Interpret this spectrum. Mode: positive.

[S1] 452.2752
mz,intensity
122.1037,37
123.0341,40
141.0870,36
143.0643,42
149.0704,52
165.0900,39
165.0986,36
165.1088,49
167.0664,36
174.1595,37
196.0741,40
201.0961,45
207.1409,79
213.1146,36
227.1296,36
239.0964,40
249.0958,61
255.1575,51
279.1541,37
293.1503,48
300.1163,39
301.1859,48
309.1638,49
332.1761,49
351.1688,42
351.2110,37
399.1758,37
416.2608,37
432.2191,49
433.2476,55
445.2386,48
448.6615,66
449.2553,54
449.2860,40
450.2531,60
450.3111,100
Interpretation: Ion formula probably C21H40NO9+. The selected precursor is its M+2 isotope peak. Observed at 265 s.

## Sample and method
Species: Homo sapiens
MS platform: maXis
Preparation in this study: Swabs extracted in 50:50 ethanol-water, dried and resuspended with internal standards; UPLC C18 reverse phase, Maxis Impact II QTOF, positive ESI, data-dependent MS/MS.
Clinical group: healthy
Time: Week 9
Material: skin swab, upper back
Method: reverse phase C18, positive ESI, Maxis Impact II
Study: Lululemon clothes study
